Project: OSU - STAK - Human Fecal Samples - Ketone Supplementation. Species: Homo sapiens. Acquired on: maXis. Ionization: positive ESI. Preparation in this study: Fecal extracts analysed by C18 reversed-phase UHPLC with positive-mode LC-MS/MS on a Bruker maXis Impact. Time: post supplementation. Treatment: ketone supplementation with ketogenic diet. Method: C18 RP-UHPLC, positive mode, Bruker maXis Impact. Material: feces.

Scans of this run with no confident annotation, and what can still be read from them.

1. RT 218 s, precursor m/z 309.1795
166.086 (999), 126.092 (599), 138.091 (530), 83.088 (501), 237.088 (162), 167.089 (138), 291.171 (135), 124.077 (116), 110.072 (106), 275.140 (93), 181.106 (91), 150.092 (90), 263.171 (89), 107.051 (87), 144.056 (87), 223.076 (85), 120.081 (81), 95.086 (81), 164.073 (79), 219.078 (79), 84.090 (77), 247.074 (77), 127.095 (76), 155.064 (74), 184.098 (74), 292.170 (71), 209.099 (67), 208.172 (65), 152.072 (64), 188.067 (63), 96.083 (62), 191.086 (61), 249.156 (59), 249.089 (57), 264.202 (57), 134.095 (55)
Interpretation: Tentative composition C16H25N2O4+. A better scan would help confirm this. Confidence 0.54.
Annotated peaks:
95.086 C7H11+
120.081 C8H10N+
124.077 C7H10NO+
126.092 C7H12NO+
138.091 C8H12NO+
152.072 C8H10NO2+
166.086 C9H12NO2+
184.098 C9H14NO3+
191.086 C15H11+
237.088 C11H13N2O4+ (C5H12 lost)
275.140 C15H19N2O3+ (CH6O lost)
291.171 C16H23N2O3+ (H2O lost)

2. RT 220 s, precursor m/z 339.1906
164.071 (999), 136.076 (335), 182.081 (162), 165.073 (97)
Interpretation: Tentative formulas, best first: C17H27N2O5+ (78% of fragment height). If C17H27N2O5+: main product ions: 182.081 C9H12NO3+, 164.071 C9H10NO2+, 136.076 C8H10NO+.

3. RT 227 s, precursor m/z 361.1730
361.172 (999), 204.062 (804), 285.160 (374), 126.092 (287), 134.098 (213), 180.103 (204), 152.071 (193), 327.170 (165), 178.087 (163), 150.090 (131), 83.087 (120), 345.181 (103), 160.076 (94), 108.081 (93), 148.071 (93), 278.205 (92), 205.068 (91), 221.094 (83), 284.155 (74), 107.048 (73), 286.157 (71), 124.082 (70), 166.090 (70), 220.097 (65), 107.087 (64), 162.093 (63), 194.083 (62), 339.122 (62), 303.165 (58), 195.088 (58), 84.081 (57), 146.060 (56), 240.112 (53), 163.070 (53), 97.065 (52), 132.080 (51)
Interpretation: Small ions: 152.071 C8H10NO2+, 126.092 C7H12NO+, 108.081 C7H10N+, 97.065 C6H9O+, 84.081 C5H10N+.

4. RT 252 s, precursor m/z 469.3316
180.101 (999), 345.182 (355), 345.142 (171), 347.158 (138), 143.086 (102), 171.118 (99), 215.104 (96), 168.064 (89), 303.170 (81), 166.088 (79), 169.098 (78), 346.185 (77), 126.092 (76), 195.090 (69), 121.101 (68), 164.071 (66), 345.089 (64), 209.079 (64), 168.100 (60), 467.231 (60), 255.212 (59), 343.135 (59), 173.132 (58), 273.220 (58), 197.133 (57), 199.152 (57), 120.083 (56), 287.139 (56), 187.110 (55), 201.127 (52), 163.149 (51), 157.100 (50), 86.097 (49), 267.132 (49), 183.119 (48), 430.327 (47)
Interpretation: Tentative composition C30H45O4+. Much of the strong signal is not assigned to this ion.

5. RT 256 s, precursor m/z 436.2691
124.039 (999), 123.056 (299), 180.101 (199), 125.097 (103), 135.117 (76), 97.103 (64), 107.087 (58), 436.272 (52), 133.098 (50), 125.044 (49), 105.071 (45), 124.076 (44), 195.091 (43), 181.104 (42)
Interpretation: Small ions: 135.117 C10H15+, 125.097 C8H13O+.

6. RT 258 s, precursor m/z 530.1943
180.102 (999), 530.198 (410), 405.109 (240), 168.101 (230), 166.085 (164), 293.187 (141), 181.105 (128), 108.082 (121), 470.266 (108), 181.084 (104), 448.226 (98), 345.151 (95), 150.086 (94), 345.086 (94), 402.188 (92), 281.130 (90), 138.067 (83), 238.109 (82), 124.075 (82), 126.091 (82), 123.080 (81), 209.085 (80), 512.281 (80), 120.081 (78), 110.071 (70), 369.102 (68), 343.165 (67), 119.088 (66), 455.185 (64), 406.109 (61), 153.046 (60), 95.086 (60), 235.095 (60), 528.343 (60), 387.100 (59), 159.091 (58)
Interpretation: Small ions: 159.091 C10H11N2+, 120.081 C8H10N+, 95.086 C7H11+.

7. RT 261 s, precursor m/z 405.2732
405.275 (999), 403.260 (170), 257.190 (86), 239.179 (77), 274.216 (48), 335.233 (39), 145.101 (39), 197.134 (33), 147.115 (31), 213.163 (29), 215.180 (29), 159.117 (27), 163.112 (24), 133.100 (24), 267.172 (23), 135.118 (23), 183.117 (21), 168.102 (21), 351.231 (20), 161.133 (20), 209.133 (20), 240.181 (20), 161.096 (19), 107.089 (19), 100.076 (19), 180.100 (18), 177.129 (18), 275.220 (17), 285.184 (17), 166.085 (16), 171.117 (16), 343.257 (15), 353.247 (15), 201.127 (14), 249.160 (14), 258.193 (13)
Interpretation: Small ions: 171.117 C13H15+, 161.133 C12H17+, 159.117 C12H15+, 145.101 C11H13+, 100.076 C5H10NO+. Tentative formulas, best first: C23H37N2O4+ (71% of fragment height).

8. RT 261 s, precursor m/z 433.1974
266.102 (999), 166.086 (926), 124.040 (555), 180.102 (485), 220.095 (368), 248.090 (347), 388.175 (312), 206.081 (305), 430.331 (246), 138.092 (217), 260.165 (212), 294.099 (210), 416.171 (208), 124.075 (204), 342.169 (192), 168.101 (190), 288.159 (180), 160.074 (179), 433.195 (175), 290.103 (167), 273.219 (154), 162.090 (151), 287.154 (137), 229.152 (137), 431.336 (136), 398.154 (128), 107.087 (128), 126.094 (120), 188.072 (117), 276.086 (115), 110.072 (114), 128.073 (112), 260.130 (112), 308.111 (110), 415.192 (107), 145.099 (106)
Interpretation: Precursor loses NH3 to 416.171. Small ions: 138.092 C8H12NO+.

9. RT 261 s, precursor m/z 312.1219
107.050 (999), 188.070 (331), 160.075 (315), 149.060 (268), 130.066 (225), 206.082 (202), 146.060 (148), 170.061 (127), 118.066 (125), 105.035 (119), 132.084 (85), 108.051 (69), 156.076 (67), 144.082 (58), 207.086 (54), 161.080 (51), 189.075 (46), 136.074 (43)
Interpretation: Small ions: 156.076 C6H10N3O2+, 130.066 C9H8N+, 118.066 C8H8N+.

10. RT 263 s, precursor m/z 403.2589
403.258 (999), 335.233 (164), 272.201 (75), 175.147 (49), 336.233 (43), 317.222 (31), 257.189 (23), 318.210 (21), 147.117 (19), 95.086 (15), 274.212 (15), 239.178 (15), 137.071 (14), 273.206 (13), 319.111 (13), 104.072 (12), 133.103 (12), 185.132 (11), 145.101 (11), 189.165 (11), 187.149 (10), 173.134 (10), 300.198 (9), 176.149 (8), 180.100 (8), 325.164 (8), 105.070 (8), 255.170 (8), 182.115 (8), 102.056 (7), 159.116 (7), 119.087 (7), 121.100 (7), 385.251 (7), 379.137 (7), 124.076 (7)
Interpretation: Likely Mandelicacidbenzylester, CC(C)(NC(=O)C1CCC2C3CCC4NC(=O)C=CC4(C)C3CCC12C)C(=O)O (C23H34N2O4, [M+H]+). Confidence 0.73.
Annotated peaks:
95.086 C7H11+
102.056 C4H8NO2+ (*NC(C)(C)C(=O)O)
105.070 C8H9+
124.076 C7H10NO+
137.071 C7H9N2O+
145.101 C11H13+
147.117 C11H15+
159.116 C12H15+
175.147 C13H19+
185.132 C14H17+
255.170 C13H23N2O3+
257.189 C18H25O+
272.201 C18H26NO+ (*C1CCC2C3CCC4NC(=O)C=CC4(C)C3CCC12C)
317.222 C19H29N2O2+ (*NC(=O)C1CCC2C3CCC4NC(=O)C=CC4(C)C3CCC12C)
318.210 C22H26N2+•
335.233 C19H31N2O3+ (C4H4O lost)
385.251 C23H33N2O3+ (H2O lost)
403.258 precursor
Candidates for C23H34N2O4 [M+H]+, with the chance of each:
Mandelicacidbenzylester, CC(C)(NC(=O)C1CCC2C3CCC4NC(=O)C=CC4(C)C3CCC12C)C(=O)O, p=0.73
not listed, p=0.27

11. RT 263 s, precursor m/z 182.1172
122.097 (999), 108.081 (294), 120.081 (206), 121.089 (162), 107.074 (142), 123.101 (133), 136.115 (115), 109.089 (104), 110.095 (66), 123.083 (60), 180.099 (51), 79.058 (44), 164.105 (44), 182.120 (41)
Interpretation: Tentative composition C10H16NO2+. The call may need more than this one scan.

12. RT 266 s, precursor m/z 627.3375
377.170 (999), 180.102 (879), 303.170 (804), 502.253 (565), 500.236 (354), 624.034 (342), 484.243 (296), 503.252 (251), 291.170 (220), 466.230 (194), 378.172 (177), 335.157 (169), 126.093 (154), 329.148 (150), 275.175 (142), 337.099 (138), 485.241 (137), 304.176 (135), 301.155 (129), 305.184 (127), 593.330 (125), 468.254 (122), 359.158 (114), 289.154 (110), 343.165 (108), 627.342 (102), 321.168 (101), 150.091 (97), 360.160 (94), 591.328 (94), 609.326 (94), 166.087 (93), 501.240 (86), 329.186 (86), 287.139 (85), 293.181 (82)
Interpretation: Ion C33H47N4O8+, likely [M+H]+ of C33H46N4O8; structure open. Likely class: Tetrapyrroles and derivatives. A better scan would help confirm this. Confidence 0.86.
Annotated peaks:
150.091 C9H12NO+
166.087 C9H12NO2+
180.102 C10H14NO2+
275.175 C16H23N2O2+
287.139 C16H19N2O3+
289.154 C16H21N2O3+
291.170 C16H23N2O3+
293.181 C11H25N4O5+
301.155 C17H21N2O3+
303.170 C17H23N2O3+
304.176 C14H26NO6+
321.168 C16H23N3O4+•
329.148 C15H23NO7+•
329.186 C19H25N2O3+
335.157 C12H23N4O7+
343.165 C19H23N2O4+
359.158 C19H23N2O5+
360.160 C23H22NO3+
377.170 C19H25N2O6+
466.230 C23H34N2O8+•
468.254 C31H34NO3+
484.243 C26H34N3O6+
485.241 C25H33N4O6+
502.253 C26H36N3O7+
609.326 C33H45N4O7+ (H2O lost)
627.342 precursor

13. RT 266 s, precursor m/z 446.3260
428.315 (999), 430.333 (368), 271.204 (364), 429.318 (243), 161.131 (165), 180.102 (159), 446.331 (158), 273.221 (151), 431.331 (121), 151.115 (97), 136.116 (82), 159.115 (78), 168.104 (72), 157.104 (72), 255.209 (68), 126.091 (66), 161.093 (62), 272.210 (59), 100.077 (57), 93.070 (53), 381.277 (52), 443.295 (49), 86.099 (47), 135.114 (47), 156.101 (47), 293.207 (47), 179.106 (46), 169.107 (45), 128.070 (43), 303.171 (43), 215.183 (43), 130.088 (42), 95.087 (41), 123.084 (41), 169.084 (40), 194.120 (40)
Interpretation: The ion is C27H44NO4+. A better scan would help confirm this. Confidence 0.98.
Annotated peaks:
93.070 C7H9+
126.091 C7H12NO+
128.070 C6H10NO2+
156.101 C8H14NO2+
179.106 C11H15O2+
180.102 C10H14NO2+
273.221 C19H29O+
381.277 C26H37O2+ (CH7NO2 lost)
428.315 C27H42NO3+ (H2O lost)
446.331 precursor

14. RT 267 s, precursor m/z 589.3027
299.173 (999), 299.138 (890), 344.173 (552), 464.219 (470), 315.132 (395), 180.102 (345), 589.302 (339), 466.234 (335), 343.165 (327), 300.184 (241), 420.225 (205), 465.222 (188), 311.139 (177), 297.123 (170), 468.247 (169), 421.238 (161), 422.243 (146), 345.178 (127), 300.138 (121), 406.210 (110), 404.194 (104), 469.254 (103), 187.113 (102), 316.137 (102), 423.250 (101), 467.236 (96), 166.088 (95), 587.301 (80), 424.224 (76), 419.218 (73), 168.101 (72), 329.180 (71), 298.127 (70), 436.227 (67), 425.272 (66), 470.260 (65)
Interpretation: Tentative composition C33H41N4O6+. Likely class: Tetrapyrroles and derivatives. Confidence 0.52.
Annotated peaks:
180.102 C10H14NO2+
297.123 C17H17N2O3+
299.138 C17H19N2O3+
299.173 C15H25NO5+•
300.138 C21H18NO+
300.184 C18H24N2O2+•
311.139 C18H19N2O3+
343.165 C19H23N2O4+
344.173 C19H24N2O4+•
404.194 C21H28N2O6+•
406.210 C21H30N2O6+•
419.218 C22H31N2O6+
420.225 C22H32N2O6+•
422.243 C25H32N3O3+
423.250 C22H35N2O6+
424.224 C24H30N3O4+
436.227 C30H30NO2+
464.219 C26H30N3O5+
466.234 C26H32N3O5+
468.247 C26H34N3O5+
589.302 precursor
Candidates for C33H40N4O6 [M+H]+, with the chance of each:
C=CC1=C(C)C(CC2=NC(=Cc3[nH]c(CC4NC(=O)C(C)=C4CC)c(C)c3CCC(=O)O)C(CCC(=O)O)=C2C)NC1=O, p=0.23
Trapoxin B, O=C(CCCCCC1N=C(O)C2CCCN2C(=O)C(Cc2ccccc2)N=C(O)C(Cc2ccccc2)N=C1O)C1CO1, p=0.04
not listed, p=0.73

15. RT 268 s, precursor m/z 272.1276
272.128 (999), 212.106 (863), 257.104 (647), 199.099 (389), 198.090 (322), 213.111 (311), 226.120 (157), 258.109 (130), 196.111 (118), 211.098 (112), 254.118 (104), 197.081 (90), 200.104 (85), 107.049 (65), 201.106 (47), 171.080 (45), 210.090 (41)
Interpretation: The ion is C16H18NO3+. A better scan would help confirm this. Confidence 0.97.
Annotated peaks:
107.049 C7H7O+
171.080 C12H11O+
199.099 C13H13NO+•
212.106 C14H14NO+ (C2H4O2 lost)
254.118 C16H16NO2+ (H2O lost)
257.104 C15H15NO3+•
272.128 precursor
